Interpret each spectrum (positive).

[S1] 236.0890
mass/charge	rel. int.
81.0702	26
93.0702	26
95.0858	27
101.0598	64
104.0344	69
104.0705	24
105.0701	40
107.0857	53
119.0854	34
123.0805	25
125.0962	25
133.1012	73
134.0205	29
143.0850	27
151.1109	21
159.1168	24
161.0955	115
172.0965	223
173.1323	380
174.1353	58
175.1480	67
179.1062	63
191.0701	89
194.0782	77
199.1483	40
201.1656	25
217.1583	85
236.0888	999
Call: Ion formula C10H15NNaO4+; adduct and structure open. This ion alone may not settle the call. It comes off at 2.7 min.

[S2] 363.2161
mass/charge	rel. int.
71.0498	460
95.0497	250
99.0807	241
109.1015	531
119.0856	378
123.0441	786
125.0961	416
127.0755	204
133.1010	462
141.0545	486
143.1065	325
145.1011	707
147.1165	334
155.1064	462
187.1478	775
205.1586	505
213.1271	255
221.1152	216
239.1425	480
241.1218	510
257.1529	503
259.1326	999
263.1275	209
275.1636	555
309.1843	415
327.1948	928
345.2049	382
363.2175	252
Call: Likely formula C21H30O5 ([M+H]+, ion C21H31O5+). It comes off at 2.2 min.
Peaks:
  71.0498: C4H7O+
  95.0497: C6H7O+
  99.0807: C6H11O+
  109.1015: C8H13+
  119.0856: C9H11+
  123.0441: C7H7O2+
  125.0961: C8H13O+
  127.0755: C7H11O2+
  133.1010: C10H13+
  141.0545: C7H9O3+
  143.1065: C8H15O2+
  145.1011: C11H13+
  147.1165: C11H15+
  155.1064: C9H15O2+
  187.1478: C14H19+
  205.1586: C14H21O+
  213.1271: C15H17O+
  259.1326: C16H19O3+
  263.1275: C15H19O4+
  363.2175: C21H31O5+ (precursor)

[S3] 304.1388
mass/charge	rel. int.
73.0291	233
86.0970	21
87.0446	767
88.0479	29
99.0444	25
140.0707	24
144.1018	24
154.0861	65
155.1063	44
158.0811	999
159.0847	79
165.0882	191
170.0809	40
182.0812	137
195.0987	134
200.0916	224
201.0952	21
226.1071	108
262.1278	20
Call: Likely formula C13H21NO7 ([M+H]+, ion C13H22NO7+). It comes off at 2.1 min.
Peaks:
  73.0291: C3H5O2+
  87.0446: C4H7O2+
  154.0861: C8H12NO2+
  155.1063: C9H15O2+
  158.0811: C7H12NO3+
  170.0809: C8H12NO3+
  182.0812: C9H12NO3+
  200.0916: C9H14NO4+
  226.1071: C11H16NO4+ loss of C2H6O3

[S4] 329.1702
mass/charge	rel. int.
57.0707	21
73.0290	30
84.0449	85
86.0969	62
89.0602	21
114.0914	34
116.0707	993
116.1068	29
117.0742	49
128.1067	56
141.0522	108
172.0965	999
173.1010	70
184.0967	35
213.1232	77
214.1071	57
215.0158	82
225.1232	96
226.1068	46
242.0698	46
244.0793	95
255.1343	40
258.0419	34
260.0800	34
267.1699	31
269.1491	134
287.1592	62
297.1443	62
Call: Likely formula C15H24N2O6 ([M+H]+, ion C15H25N2O6+). Class: Carboxylic acids and derivatives. It comes off at 2.3 min.
Peaks:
  84.0449: C4H6NO+
  86.0969: C5H12N+
  116.0707: C5H10NO2+
  128.1067: C7H14NO+
  172.0965: C8H14NO3+
  213.1232: C10H17N2O3+
  214.1071: C10H16NO4+
  225.1232: C11H17N2O3+
  297.1443: C14H21N2O5+ loss of CH4O

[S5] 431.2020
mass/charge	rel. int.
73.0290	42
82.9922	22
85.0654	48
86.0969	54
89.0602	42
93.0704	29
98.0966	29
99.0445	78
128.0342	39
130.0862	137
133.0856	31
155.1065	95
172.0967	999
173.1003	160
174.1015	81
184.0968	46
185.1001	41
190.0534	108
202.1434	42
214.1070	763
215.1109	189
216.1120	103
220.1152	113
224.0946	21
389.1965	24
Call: By mass alone: 172.0967 C8H14NO3+, 130.0862 C6H12NO2+, 99.0445 C5H7O2+, 86.0969 C5H12N+. It comes off at 2.6 min.

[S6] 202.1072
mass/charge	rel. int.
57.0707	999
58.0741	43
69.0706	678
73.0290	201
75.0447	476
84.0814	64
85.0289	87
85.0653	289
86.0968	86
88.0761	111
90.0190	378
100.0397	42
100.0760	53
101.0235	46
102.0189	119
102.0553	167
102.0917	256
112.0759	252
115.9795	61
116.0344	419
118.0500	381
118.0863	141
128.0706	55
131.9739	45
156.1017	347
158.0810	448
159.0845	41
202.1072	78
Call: Likely formula C9H15NO4 ([M+H]+, ion C9H16NO4+). It comes off at 2.1 min.
Peaks:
  57.0707: C4H9+
  69.0706: C5H9+
  73.0290: C3H5O2+
  75.0447: C3H7O2+
  84.0814: C5H10N+
  85.0289: C4H5O2+
  85.0653: C5H9O+
  86.0968: C5H12N+
  88.0761: C4H10NO+
  90.0190: C2H4NO3+
  100.0397: C4H6NO2+
  100.0760: C5H10NO+
  101.0235: C4H5O3+
  102.0189: C3H4NO3+
  102.0553: C4H8NO2+
  102.0917: C5H12NO+
  112.0759: C6H10NO+ loss of C3H6O3
  116.0344: C4H6NO3+ loss of C5H10O
  118.0500: C4H8NO3+ loss of C5H8O
  118.0863: C5H12NO2+ loss of C4H4O2
  128.0706: C6H10NO2+ loss of C3H6O2
  156.1017: C8H14NO2+ loss of CH2O2
  158.0810: C7H12NO3+ loss of C2H4O
  202.1072: C9H16NO4+ (precursor)

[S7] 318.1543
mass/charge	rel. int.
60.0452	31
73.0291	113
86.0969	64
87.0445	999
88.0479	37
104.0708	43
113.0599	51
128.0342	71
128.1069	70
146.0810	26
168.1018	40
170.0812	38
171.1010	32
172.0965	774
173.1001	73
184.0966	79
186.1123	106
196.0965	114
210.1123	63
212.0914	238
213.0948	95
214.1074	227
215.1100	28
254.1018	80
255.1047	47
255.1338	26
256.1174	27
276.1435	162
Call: Likely formula C14H23NO7 ([M+H]+, ion C14H24NO7+). It comes off at 2.5 min.
Peaks:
  73.0291: C3H5O2+
  86.0969: C5H12N+
  87.0445: C4H7O2+
  104.0708: C4H10NO2+
  113.0599: C6H9O2+
  128.0342: C5H6NO3+
  128.1069: C7H14NO+
  168.1018: C9H14NO2+
  172.0965: C8H14NO3+
  184.0966: C9H14NO3+
  186.1123: C9H16NO3+
  196.0965: C10H14NO3+
  210.1123: C11H16NO3+
  212.0914: C10H14NO4+
  214.1074: C10H16NO4+
  254.1018: C12H16NO5+ loss of C2H8O2

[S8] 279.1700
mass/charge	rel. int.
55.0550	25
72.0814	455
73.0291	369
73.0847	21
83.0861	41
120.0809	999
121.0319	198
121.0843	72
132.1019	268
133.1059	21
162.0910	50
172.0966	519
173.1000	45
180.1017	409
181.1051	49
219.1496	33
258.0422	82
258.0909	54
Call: Likely formula C15H22N2O3 ([M+H]+, ion C15H23N2O3+). It comes off at 2.4 min.
Ranked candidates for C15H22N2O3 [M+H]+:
  COC(=O)C(Cc1ccccc1)NC(=O)C(N)C(C)C: 29%
  methyl 2-(2-aminopentanoylamino)-3-phenylpropanoate, CCCC(N)C(=O)NC(Cc1ccccc1)C(=O)OC: 4%
  H-Leu-Phe-OH, CC(C)CC(N)C(=O)NC(Cc1ccccc1)C(=O)O: 3%
  none of these: 64%
Peaks:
  72.0814: C4H10N+
  73.0291: C3H5O2+
  83.0861: C6H11+
  120.0809: C8H10N+
  132.1019: C6H14NO2+
  162.0910: C10H12NO+
  172.0966: C8H14NO3+
  180.1017: C10H14NO2+ loss of C5H9NO

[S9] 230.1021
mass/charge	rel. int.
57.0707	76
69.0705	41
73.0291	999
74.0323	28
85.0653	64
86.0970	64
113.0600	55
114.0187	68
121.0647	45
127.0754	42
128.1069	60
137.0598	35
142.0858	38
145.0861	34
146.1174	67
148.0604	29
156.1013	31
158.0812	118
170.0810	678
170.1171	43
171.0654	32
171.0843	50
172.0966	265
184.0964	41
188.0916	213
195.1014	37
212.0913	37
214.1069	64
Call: Likely formula C10H15NO5 ([M+H]+, ion C10H16NO5+). It comes off at 2.1 min.
Peaks:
  57.0707: C4H9+
  69.0705: C5H9+
  73.0291: C3H5O2+
  85.0653: C5H9O+
  86.0970: C5H12N+
  113.0600: C6H9O2+
  114.0187: C4H4NO3+
  121.0647: C8H9O+
  127.0754: C7H11O2+
  128.1069: C7H14NO+
  146.1174: C7H16NO2+ loss of C3O3
  158.0812: C7H12NO3+ loss of C3H4O2
  170.0810: C8H12NO3+ loss of C2H4O2
  172.0966: C8H14NO3+ loss of C2H2O2
  184.0964: C9H14NO3+ loss of CH2O2
  188.0916: C8H14NO4+ loss of C2H2O

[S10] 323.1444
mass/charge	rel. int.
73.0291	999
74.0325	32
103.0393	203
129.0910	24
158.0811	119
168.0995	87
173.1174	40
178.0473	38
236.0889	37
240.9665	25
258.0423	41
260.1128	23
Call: Best ion formula, uncertain: C12H23N2O8+. It comes off at 2.5 min.
Peaks:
  73.0291: C3H5O2+
  103.0393: C4H7O3+
  158.0811: C7H12NO3+

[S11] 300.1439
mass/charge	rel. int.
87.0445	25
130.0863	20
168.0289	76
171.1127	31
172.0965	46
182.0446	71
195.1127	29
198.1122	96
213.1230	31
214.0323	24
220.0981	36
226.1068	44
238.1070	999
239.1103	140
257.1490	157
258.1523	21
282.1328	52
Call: Likely formula C14H21NO6 ([M+H]+, ion C14H22NO6+). It comes off at 2.2 min.
Peaks:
  168.0289: C7H6NO4+
  172.0965: C8H14NO3+
  182.0446: C8H8NO4+
  198.1122: C10H16NO3+
  238.1070: C12H16NO4+ loss of C2H6O2

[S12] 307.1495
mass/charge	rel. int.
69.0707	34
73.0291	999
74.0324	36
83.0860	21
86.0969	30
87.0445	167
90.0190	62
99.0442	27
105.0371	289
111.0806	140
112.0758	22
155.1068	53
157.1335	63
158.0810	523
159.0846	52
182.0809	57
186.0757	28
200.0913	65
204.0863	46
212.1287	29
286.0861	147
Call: By mass alone: 158.0810 C7H12NO3+, 157.1335 C8H17N2O+, 155.1068 C9H15O2+, 111.0806 C7H11O+, 87.0445 C4H7O2+. It comes off at 2.1 min.

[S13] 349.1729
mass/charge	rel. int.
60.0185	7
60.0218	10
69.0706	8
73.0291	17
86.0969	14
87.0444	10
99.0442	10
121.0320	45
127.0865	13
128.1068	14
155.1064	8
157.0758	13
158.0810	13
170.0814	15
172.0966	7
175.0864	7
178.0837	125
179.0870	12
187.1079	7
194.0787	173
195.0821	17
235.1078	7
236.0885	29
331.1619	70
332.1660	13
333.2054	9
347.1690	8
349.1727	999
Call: Likely formula C16H26N2O5 ([M+Na]+, ion C16H26N2NaO5+). This ion alone may not settle the call. It comes off at 2.1 min.
Peaks:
  69.0706: C5H9+
  73.0291: C3H5O2+
  86.0969: C5H12N+
  87.0444: C4H7O2+
  99.0442: C5H7O2+
  127.0865: C6H11N2O+
  128.1068: C7H14NO+
  155.1064: C9H15O2+
  157.0758: C10H9N2+
  158.0810: C7H12NO3+
  170.0814: C8H12NO3+
  172.0966: C8H14NO3+
  178.0837: C8H13NNaO2+
  194.0787: C8H13NNaO3+
  235.1078: C12H15N2O3+
  349.1727: C16H26N2NaO5+ (precursor)

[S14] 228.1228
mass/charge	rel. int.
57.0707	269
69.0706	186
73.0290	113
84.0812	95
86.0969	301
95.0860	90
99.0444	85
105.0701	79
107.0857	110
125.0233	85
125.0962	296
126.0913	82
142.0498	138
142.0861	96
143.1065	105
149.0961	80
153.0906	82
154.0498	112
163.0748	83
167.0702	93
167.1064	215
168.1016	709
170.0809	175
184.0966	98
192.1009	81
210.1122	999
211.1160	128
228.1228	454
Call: Likely formula C11H17NO4 ([M+H]+, ion C11H18NO4+). It comes off at 2.4 min.
Peaks:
  57.0707: C4H9+
  69.0706: C5H9+
  73.0290: C3H5O2+
  84.0812: C5H10N+
  86.0969: C5H12N+
  95.0860: C7H11+
  99.0444: C5H7O2+
  105.0701: C8H9+
  107.0857: C8H11+
  125.0233: C6H5O3+
  125.0962: C8H13O+
  126.0913: C7H12NO+
  142.0498: C6H8NO3+ loss of C5H10O
  142.0861: C7H12NO2+ loss of C4H6O2
  143.1065: C8H15O2+ loss of C3H3NO2
  149.0961: C10H13O+ loss of CH5NO3
  153.0906: C9H13O2+ loss of C2H5NO2
  154.0498: C7H8NO3+ loss of C4H10O
  163.0748: C10H11O2+ loss of CH7NO2
  167.0702: C9H11O3+ loss of C2H7NO
  167.1064: C10H15O2+ loss of CH3NO2
  168.1016: C9H14NO2+ loss of C2H4O2
  170.0809: C8H12NO3+ loss of C3H6O
  184.0966: C9H14NO3+ loss of C2H4O
  210.1122: C11H16NO3+ loss of H2O
  228.1228: C11H18NO4+ (precursor)

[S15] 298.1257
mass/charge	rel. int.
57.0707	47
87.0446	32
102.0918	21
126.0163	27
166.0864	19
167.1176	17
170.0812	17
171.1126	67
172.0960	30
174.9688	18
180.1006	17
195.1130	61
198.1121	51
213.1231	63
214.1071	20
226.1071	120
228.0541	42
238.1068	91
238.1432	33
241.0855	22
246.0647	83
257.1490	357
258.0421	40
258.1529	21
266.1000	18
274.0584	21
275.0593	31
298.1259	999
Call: By mass alone: 102.0918 C5H12NO+, 87.0446 C4H7O2+. It comes off at 2.4 min.

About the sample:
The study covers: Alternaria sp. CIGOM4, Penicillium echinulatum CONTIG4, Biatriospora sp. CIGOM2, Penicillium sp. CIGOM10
Instrument: Q Exactive Plus
Material: fungal solid rice culture extract
Extract: methanol-chloroform 1:1, defatted with hexane
Title: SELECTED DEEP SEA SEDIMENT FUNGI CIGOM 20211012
